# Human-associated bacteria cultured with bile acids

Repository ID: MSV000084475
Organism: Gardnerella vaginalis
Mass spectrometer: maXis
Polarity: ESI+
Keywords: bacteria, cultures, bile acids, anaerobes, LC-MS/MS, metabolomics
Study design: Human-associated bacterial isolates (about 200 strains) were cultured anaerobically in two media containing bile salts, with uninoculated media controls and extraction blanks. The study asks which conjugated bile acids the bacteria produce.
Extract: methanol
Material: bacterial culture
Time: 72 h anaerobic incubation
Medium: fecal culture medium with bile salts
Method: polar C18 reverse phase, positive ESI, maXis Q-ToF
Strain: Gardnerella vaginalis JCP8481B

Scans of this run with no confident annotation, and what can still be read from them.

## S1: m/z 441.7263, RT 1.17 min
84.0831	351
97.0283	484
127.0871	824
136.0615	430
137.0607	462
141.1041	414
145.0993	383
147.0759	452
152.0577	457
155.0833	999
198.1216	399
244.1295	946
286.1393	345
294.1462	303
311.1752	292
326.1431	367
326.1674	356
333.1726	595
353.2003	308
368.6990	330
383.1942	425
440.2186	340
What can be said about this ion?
Small ions: 147.0759 C5H11N2O3+, 137.0607 C8H9O2+, 127.0871 C6H11N2O+.

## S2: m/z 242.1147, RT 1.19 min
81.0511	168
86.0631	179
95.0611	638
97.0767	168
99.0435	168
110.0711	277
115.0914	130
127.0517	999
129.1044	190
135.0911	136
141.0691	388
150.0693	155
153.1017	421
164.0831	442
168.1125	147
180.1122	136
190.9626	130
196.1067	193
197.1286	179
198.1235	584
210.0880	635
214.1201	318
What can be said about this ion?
Ranked ion formulas (unconfirmed): C8H21NO5P+ (score 0.09, explains 39%). Mass differences fit CO to 214.1201, CH4O to 210.0880. Small ions: 168.1125 C8H14N3O+, 135.0911 C8H11N2+, 97.0767 C5H9N2+, 95.0611 C5H7N2+.

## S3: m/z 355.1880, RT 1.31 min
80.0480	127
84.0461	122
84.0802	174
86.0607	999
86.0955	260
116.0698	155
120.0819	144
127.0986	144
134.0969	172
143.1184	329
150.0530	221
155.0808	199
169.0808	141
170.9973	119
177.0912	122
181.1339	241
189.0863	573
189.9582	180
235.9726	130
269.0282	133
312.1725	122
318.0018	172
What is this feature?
Small ions: 143.1184 C7H15N2O+, 134.0969 C9H12N+, 116.0698 C5H10NO2+, 86.0955 C5H12N+, 86.0607 C4H8NO+, 84.0802 C5H10N+.

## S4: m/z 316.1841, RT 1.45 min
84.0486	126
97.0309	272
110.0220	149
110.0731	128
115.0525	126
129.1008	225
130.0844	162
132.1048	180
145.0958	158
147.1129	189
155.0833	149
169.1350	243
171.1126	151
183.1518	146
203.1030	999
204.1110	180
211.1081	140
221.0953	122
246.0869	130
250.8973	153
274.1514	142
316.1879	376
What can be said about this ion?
Small ions: 147.1129 C6H15N2O2+.

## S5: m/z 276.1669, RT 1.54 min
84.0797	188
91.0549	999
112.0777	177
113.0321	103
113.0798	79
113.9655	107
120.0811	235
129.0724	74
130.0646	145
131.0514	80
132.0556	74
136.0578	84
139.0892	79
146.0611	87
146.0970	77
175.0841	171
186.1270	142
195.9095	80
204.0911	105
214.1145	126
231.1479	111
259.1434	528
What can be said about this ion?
Small ions: 120.0811 C8H10N+.

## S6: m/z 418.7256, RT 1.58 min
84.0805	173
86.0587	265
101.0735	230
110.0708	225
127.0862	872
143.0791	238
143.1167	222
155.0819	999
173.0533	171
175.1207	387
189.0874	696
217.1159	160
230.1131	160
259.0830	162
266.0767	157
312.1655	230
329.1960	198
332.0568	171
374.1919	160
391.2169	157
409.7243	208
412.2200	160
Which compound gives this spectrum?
Small ions: 110.0708 C5H8N3+, 84.0805 C5H10N+.

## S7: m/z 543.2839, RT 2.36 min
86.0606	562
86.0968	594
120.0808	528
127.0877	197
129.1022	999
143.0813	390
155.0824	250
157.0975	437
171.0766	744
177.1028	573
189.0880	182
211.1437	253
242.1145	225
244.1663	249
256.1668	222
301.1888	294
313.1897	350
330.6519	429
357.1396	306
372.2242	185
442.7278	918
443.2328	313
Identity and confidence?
Small ions: 143.0813 C6H11N2O2+, 120.0808 C8H10N+, 86.0968 C5H12N+, 86.0606 C4H8NO+.

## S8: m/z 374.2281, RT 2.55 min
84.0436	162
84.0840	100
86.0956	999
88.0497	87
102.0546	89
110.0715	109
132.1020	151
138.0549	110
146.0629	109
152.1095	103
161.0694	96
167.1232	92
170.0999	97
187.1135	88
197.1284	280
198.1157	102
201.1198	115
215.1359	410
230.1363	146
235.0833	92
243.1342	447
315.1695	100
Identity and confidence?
Best ion formula, uncertain: C17H32N3O6+.
Peak formulas, by exact mass: m/z 84.0436 C4H6NO+ | m/z 86.0956 C5H12N+ | m/z 102.0546 C4H8NO2+ | m/z 110.0715 C5H8N3+ | m/z 132.1020 C6H14NO2+ | m/z 138.0549 C7H8NO2+ | m/z 197.1284 C10H17N2O2+ | m/z 198.1157 C13H14N2+• | m/z 243.1342 C11H19N2O4+
Candidates for C17H31N3O6 [M+H]+, with the chance of each: Ile-Glu-Ile, CCC(C)C(N)C(=O)NC(CCC(=O)O)C(=O)NC(C(=O)O)C(C)CC: 5% | CC(C)CC(NC(=O)C(CC(C)C)NC(=O)CCC(N)C(=O)O)C(=O)O: 5% | Leu-Glu-Ile, CCC(C)C(NC(=O)C(CCC(=O)O)NC(=O)C(N)CC(C)C)C(=O)O: 5% | Glu-Ile-Leu, CCC(C)C(NC(=O)C(N)CCC(=O)O)C(=O)NC(CC(C)C)C(=O)O: 4% | Leu-Glu-Leu, CC(C)CC(N)C(=O)NC(CCC(=O)O)C(=O)NC(CC(C)C)C(=O)O: 4% | not listed: 77%
